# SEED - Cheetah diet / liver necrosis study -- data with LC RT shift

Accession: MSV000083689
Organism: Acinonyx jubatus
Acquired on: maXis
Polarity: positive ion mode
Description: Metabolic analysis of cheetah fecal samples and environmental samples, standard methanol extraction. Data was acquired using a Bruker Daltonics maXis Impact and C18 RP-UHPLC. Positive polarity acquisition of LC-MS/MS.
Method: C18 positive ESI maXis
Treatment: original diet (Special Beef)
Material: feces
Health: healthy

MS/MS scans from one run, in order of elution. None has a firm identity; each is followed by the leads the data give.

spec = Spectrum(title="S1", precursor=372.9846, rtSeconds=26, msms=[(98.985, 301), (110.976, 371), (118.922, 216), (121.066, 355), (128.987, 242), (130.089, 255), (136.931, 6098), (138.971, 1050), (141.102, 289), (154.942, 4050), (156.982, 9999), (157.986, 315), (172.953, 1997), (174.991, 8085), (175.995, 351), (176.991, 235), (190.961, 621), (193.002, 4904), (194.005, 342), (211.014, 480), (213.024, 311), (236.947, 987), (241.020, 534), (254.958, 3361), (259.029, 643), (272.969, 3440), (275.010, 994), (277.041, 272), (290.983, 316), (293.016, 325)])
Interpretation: Reads as inorganic or metal-containing ion. Confidence 0.80.

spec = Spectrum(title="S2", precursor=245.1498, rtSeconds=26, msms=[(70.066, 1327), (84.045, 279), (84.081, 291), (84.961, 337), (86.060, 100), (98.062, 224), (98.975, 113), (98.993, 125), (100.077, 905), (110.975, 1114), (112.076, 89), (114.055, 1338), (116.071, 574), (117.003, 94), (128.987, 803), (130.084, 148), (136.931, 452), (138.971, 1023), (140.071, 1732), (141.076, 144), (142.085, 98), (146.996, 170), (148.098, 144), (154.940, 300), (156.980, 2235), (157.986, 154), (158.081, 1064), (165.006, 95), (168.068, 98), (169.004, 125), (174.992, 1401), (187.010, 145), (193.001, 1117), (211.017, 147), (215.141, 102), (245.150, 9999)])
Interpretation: Ion formula C11H21N2O4+; adduct and structure open. A better scan would help confirm this.

spec = Spectrum(title="S3", precursor=138.0919, rtSeconds=29, msms=[(77.040, 4663), (78.046, 1048), (81.033, 982, "C5H5O+ (loss of C3H7N)"), (91.055, 7109, "C7H7+ (loss of CH5NO)"), (92.025, 460), (92.058, 485), (93.071, 2480, "C7H9+ (loss of CH3NO)"), (94.040, 541), (95.051, 757), (102.047, 475), (103.055, 9999, "C8H7+ (loss of H2O + NH3)"), (104.059, 882), (105.046, 579), (106.051, 400), (110.036, 1626), (119.036, 2761), (120.021, 547), (121.065, 6396, "C8H9O+ (loss of NH3)"), (122.070, 619)])
Interpretation: Ion formula C8H12NO+; adduct and structure open. A better scan would help confirm this. Confidence 0.97.

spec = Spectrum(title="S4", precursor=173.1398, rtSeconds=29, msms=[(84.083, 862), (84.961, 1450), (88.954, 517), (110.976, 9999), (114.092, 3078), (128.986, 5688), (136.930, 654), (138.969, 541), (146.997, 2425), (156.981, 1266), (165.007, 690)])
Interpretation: Ion formula C7H17N4O+; adduct and structure open. A better scan would help confirm this. Much of the strong signal is not assigned to this ion.

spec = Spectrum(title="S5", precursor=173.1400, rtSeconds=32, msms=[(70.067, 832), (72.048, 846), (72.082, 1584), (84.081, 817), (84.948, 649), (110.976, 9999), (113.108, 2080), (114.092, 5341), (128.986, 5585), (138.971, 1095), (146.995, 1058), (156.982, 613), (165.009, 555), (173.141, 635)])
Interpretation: Ion formula C7H17N4O+; adduct and structure open. A better scan would help confirm this. Much of the strong signal is not assigned to this ion.

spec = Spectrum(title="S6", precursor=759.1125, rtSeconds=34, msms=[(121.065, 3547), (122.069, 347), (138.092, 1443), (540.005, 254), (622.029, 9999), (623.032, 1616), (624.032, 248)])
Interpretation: Small ions: 138.092 C8H12NO+, 121.065 C8H9O+.

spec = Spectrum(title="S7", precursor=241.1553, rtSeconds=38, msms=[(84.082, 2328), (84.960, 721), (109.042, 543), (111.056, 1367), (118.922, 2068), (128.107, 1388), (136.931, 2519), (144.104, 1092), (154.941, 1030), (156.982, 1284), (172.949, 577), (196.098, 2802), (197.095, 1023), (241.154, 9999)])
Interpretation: Ion formula probably C12H21N2O3+. A better scan would help confirm this.

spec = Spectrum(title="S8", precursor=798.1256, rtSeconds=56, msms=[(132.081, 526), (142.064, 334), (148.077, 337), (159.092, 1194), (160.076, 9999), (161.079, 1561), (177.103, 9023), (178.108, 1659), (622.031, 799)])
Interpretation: Small ions: 159.092 C10H11N2+, 132.081 C9H10N+.
